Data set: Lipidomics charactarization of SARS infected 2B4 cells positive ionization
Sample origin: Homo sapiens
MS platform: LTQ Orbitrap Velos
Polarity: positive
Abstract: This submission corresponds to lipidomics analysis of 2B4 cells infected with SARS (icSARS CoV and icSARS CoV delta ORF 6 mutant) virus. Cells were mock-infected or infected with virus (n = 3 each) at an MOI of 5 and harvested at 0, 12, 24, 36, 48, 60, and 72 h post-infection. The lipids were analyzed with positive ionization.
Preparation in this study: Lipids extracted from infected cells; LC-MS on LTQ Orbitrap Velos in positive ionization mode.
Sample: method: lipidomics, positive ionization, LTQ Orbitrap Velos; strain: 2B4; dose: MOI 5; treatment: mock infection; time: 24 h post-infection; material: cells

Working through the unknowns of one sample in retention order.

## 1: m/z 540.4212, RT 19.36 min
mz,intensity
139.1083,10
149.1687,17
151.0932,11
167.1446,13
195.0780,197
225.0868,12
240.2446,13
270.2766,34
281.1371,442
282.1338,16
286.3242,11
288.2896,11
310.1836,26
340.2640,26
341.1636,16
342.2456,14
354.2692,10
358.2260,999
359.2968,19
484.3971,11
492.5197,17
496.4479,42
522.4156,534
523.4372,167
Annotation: Tentative composition C31H58NO6+. A better scan would help confirm this.

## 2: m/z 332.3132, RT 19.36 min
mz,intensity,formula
118.0855,11,C5H12NO2+
122.0803,112,C4H12NO3+
284.2927,115,C18H38NO+
314.3032,19,C19H40NO2+
332.3135,999,precursor
Annotation: Tentative composition C19H42NO3+.

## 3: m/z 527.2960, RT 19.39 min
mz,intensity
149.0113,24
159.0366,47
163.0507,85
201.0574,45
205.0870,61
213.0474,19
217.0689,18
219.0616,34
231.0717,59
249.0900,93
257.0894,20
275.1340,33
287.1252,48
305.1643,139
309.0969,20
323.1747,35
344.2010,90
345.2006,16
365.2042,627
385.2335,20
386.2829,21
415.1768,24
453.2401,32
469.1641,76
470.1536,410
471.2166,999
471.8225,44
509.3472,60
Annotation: Tentative composition C31H43O7+. A better scan would help confirm this. Some main peaks are unassigned, so the spectrum may be mixed.

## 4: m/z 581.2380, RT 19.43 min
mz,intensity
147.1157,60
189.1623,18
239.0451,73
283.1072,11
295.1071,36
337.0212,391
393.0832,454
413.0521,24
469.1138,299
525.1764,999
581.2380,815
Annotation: Mass differences fit C4H8 to 525.1764. Small ions: 147.1157 C11H15+. Formula candidates: C29H43O8P2+ (100% of fragment height). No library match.

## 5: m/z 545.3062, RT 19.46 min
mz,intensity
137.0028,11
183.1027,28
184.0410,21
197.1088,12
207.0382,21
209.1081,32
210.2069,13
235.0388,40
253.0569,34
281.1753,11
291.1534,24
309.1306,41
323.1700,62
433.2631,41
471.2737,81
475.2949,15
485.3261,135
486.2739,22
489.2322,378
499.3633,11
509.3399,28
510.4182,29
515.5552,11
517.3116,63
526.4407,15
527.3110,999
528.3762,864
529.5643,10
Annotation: Tentative composition C31H45O8+. This ion alone may not settle the call. Some main peaks are unassigned, so the spectrum may be mixed.

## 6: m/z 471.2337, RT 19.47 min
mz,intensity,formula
107.0484,397,C7H7O+
121.0640,17,
149.0586,196,C9H9O2+
159.0793,94,C11H11O+
163.1105,999,C11H15O+
189.0902,10,
201.0893,34,
205.1208,59,C13H17O2+
219.1000,30,
231.1002,17,
249.1105,36,
267.1208,20,
270.2771,16,
305.1728,17,
309.1311,241,C16H21O6+
323.1828,11,
365.1928,30,
414.0539,15,
415.0571,24,
415.1718,82,C23H27O7+
471.2343,806,precursor
Annotation: C27H35O7+; most likely C27H34O7 as [M+H]+. No structure assigned.
Ranked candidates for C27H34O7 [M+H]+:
CC(C)(C)c1cc(CCC(=O)OCC2(COC(=O)CCc3ccc(O)cc3)COC2)ccc1O (in silico) (0.17)
something else (0.83)

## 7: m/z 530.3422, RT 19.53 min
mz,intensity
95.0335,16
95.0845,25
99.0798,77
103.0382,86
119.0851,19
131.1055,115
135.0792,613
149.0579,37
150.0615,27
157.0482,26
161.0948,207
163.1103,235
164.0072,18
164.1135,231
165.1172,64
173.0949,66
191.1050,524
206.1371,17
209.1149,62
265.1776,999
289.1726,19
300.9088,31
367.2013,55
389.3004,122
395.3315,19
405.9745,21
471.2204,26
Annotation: Small ions: 135.0792 C9H11O+, 131.1055 C7H15O2+, 103.0382 C4H7O3+, 99.0798 C6H11O+. Formula: undetermined. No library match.

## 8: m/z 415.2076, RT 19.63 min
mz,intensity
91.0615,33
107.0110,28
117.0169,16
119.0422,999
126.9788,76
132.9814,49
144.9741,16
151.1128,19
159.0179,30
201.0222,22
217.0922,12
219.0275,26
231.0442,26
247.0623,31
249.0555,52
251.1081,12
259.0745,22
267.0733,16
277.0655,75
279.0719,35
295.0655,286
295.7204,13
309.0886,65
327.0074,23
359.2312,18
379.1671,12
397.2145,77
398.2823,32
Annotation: The ion is C24H31O6+. A better scan would help confirm this. Some main peaks are unassigned, so the spectrum may be mixed.
